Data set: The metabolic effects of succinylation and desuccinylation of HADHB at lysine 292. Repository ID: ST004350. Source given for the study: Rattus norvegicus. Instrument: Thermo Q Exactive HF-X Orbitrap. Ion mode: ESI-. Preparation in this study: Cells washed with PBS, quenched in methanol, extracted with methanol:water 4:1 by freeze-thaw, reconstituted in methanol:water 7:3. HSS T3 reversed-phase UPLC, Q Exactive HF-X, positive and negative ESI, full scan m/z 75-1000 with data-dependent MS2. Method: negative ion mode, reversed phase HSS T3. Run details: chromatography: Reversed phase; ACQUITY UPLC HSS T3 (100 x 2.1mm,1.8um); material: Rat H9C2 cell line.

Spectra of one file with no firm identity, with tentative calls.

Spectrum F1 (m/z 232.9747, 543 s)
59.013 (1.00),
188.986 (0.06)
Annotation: C9H7Cl2O3-; most likely C9H8Cl2O3 as [M-H]-. No structure assigned.
Peaks:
- 188.986: C8H7Cl2O- (CO2 lost)
- 59.013: C2H3O2-

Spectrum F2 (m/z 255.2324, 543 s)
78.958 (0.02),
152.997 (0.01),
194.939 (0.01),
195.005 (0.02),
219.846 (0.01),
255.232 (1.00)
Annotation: Tentative composition C16H31O2-. This scan alone may not settle the call.

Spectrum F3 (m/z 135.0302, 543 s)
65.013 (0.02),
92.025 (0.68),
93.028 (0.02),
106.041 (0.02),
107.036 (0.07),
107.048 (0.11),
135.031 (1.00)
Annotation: C5H3N4O-; most likely C5H4N4O as [M-H]-. No structure assigned. Likely class: Imidazopyrimidines. This scan alone may not settle the call.
Chance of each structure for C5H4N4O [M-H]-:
- Hypoxanthine, Oc1ncnc2nc[nH]c12 0.23
- Allopurinol, Oc1ncnc2n[nH]cc12 0.14
- 2-Hydroxypurine, O=c1ncc2[nH]cnc2[nH]1 0.04
- other 0.59
Peaks:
- 135.031: C5H3N4O- precursor
- 107.036: C4H3N4- (CO lost)
- 92.025: C4H2N3- (HNCO lost)

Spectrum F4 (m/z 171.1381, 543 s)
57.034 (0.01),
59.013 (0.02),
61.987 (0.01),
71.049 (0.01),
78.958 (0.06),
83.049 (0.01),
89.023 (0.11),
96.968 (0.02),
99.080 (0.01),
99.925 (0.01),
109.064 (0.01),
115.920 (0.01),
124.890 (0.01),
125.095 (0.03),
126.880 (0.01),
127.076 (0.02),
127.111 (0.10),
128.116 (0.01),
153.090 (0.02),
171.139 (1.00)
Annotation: The ion is C10H19O2-.

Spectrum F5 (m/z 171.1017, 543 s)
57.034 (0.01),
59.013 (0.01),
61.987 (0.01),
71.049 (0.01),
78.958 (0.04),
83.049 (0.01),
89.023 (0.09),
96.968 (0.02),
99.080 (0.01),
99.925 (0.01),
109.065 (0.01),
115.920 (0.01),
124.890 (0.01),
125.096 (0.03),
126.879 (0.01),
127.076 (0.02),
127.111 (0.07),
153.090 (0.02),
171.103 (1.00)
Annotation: Precursor loses H2O to 153.090, CO2 to 127.111, CH2O2 to 125.096. By mass alone: 127.076 C7H11O2-, 89.023 C3H5O3-, 59.013 C2H3O2-, 57.034 C3H5O-. Possible markers: 89.023 (lactate).

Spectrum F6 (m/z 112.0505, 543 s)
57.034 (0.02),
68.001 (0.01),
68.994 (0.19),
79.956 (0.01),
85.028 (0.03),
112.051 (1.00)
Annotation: Tentative composition C4H6N3O-.

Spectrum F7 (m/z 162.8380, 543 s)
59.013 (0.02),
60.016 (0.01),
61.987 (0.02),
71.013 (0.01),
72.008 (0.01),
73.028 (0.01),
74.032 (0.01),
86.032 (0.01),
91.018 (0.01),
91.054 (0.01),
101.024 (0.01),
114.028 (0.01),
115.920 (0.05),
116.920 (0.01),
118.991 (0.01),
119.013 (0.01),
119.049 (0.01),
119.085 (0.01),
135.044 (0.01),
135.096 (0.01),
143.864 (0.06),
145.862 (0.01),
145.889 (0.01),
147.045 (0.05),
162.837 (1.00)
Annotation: Unassigned.

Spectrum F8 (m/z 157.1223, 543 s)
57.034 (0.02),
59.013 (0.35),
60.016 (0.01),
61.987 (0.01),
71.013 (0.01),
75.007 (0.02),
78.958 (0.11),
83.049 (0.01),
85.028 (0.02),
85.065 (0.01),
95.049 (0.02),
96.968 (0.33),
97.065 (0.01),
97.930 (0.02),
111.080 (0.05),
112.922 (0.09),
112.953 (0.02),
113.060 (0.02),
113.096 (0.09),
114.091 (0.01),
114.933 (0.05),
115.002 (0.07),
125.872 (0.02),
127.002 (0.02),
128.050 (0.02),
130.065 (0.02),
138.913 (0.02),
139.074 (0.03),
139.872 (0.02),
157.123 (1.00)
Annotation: C9H17O2-; most likely C9H18O2 as [M-H]-. No structure assigned.
